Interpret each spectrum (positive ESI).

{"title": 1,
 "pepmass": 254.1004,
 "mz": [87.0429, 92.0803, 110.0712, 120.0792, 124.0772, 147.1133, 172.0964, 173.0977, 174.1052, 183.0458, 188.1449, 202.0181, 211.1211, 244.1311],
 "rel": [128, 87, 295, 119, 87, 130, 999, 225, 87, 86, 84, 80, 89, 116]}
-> Low-mass fragments fit 87.0429 C4H7O2+. Candidate ion formulas, none certain: C12H16NO5+, score 0.22. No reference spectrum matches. Observed at 1.5 min.

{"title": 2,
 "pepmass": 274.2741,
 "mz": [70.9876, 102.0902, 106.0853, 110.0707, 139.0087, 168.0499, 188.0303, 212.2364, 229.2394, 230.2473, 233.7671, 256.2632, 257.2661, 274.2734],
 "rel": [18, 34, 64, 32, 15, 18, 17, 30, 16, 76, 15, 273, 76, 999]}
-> Ion C16H36NO2+, likely [M+H]+ of C16H35NO2; structure open. (p = 0.78). Observed at 2.0 min.
Chance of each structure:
  Palmitic acid, CCCCCCCCCCCCCCCC(=O)O as [M+NH4]+, p=0.15
  Lauryldiethanolamine, CCCCCCCCCCCCN(CCO)CCO as [M+H]+, p=0.07
  not listed, p=0.78
Assigned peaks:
  102.0902 = C5H12NO+
  106.0853 = C4H12NO2+
  212.2364 = C14H30N+ (C2H6O2 lost)
  230.2473 = C14H32NO+ (C2H4O lost)
  256.2632 = C16H34NO+ (H2O lost)
  274.2734 = C16H36NO2+ precursor

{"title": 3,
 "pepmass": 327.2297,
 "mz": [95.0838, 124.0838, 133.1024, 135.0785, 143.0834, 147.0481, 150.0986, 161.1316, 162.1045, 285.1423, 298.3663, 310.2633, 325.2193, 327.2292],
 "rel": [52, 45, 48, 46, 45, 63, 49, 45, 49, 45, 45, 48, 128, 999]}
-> Ion formula C20H32NaO2+; adduct and structure open. Another ion of the same compound would help confirm this. Observed at 2.7 min.

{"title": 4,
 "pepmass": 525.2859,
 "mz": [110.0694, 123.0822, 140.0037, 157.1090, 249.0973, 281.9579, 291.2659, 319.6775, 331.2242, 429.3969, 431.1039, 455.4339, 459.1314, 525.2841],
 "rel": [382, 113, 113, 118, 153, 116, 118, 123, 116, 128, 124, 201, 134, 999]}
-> Low-mass fragments fit 123.0822 C8H11O+. No formula scored well. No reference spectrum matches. Observed at 4.4 min.

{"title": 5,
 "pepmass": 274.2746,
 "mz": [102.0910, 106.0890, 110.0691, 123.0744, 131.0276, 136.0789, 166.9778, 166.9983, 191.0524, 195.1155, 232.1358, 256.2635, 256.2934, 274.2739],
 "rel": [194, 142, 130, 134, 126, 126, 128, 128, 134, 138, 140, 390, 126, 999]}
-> Best ion formula, uncertain: C16H36NO2+. Much of the strong signal is not assigned to this ion. Observed at 6.0 min.

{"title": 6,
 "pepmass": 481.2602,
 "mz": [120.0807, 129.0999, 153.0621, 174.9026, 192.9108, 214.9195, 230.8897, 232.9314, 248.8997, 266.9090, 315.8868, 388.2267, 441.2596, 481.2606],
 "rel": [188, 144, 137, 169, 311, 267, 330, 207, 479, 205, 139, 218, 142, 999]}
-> No formula scored well. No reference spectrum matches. Observed at 8.3 min.

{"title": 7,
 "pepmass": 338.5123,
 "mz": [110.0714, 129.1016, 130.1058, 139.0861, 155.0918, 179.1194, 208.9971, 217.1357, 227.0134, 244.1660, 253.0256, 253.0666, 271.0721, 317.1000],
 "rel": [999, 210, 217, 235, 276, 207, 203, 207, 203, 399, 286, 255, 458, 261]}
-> No formula scored well. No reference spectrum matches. Observed at 8.8 min.

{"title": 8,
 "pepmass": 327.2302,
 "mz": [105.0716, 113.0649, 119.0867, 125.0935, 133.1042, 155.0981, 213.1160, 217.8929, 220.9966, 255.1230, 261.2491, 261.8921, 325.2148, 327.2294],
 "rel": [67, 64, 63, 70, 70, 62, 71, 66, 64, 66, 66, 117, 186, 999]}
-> Ion formula C20H32NaO2+; adduct and structure open. Another ion of the same compound would help confirm this. Observed at 10.7 min.

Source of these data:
Mass spectrometer: maXis
Run details: run type: blank
Project: Cave Bacteria Metabolic Profiling
Tags: Cave Bacteria
